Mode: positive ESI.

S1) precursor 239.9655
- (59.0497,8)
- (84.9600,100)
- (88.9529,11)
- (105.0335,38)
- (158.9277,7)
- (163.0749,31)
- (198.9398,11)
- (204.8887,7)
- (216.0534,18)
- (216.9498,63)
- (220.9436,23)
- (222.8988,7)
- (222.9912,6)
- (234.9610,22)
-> Reads as inorganic or metal-containing ion. This scan alone may not settle the call. Estimated probability 0.78. Eluted at 1.2 min.

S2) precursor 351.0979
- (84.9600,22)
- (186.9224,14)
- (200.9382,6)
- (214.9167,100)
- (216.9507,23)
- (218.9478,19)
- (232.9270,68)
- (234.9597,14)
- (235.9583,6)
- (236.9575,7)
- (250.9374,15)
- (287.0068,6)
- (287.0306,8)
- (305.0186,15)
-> Composition C19H20KO4+; not identified further. Another ion of the same compound would help confirm this. Some main peaks are unassigned, so the spectrum may be mixed. Eluted at 1.2 min.

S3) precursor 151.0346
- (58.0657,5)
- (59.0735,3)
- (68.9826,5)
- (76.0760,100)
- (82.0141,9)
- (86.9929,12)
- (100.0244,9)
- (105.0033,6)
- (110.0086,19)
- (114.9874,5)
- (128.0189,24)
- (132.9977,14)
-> Reads as magnesium adduct ion (MgC5H7N2O2+). This scan alone may not settle the call. Estimated probability 0.73. Eluted at 1.2 min.

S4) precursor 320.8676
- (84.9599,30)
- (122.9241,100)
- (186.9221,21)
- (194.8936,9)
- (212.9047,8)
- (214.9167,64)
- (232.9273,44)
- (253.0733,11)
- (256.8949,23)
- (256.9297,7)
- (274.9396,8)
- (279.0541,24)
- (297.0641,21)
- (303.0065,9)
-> Reads as inorganic or metal-containing ion. Estimated probability 0.80. Eluted at 1.3 min.

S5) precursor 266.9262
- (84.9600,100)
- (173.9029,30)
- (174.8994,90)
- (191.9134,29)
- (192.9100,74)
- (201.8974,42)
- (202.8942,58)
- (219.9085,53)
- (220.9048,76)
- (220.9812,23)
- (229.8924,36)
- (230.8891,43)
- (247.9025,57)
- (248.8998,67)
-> Reads as inorganic or metal-containing ion. Estimated probability 0.80. Eluted at 1.3 min.

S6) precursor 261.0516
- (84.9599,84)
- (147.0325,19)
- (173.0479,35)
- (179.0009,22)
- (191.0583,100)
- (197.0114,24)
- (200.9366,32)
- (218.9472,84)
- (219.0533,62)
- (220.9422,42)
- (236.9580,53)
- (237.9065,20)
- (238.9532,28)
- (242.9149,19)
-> Reads as iron adduct ion (FeC8H17N2O4+). Estimated probability 0.70. Eluted at 1.2 min.

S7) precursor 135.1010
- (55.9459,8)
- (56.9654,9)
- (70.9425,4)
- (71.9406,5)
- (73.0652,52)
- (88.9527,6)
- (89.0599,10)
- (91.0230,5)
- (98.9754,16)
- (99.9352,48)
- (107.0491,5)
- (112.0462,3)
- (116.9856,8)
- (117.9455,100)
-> Composition C6H15O3+; not identified further. Some main peaks are unassigned, so the spectrum may be mixed. Eluted at 1.2 min.

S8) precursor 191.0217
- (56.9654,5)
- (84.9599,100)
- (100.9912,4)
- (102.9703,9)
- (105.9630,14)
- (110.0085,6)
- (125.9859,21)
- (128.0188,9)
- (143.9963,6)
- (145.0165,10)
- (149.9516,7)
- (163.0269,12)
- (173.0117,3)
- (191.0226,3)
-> Reads as calcium adduct ion (CaC5H11O5+). Estimated probability 0.63. Eluted at 1.2 min.

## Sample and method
Organisms in the study include: Bacteria, Fungi
MS platform: Q Exactive Plus
Study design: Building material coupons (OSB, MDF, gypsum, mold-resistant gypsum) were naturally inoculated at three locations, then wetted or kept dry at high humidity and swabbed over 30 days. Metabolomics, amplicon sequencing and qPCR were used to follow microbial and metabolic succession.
Material: building material coupon swab
Setting: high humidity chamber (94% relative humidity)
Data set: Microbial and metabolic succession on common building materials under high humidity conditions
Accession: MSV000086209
